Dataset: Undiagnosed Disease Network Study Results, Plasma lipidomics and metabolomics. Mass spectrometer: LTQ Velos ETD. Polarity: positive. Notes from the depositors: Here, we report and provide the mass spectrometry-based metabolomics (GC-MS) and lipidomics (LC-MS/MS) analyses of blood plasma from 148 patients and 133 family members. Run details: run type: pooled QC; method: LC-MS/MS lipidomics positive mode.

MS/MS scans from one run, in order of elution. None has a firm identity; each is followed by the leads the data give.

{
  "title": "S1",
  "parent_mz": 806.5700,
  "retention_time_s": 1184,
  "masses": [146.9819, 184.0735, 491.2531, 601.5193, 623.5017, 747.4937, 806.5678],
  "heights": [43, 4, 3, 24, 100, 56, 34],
  "assignment": ["C2H5NaO4P+", "", "", "", "", "C41H73NaO8P+", "C44H82NNaO8P+ precursor"]
}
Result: Likely the lipid PC 36:3 (C44H82NO8P, [M+Na]+).

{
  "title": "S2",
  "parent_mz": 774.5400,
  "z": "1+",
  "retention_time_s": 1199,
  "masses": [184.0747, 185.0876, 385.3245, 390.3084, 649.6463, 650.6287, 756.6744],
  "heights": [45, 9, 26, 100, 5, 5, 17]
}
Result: Tentative composition C45H77NO7P+. This scan alone may not settle the call.

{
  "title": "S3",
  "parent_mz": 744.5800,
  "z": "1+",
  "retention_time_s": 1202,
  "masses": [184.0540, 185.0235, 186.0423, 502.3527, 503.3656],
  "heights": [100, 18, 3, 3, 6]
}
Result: Tentative composition C42H81NO7P+. What was isolated is the M+2 isotope of that ion.

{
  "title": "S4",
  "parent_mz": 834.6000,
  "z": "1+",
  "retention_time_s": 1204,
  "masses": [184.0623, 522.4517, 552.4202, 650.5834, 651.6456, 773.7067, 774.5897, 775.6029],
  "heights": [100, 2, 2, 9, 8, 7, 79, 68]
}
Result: Tentative composition C48H85NO8P+. This scan alone may not settle the call.

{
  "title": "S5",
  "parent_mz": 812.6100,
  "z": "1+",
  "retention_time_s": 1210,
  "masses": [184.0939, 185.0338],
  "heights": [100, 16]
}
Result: Tentative composition C46H85NO8P+. What was isolated is the M+2 isotope of that ion.

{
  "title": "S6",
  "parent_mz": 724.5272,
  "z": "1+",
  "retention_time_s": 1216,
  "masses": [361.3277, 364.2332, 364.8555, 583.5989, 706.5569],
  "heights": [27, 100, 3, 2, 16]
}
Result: Ion formula C41H75NO7P+; adduct and structure open. This scan alone may not settle the call.

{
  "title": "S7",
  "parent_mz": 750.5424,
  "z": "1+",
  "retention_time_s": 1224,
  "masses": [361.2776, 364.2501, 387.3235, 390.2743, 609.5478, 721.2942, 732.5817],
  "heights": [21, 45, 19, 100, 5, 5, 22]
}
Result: Tentative composition C43H77NO7P+.

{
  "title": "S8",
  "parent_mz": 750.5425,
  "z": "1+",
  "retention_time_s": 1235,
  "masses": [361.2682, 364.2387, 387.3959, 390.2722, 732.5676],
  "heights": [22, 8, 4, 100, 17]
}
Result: Ion formula C43H77NO7P+; adduct and structure open. This scan alone may not settle the call. Some main peaks are unassigned, so the spectrum may be mixed.
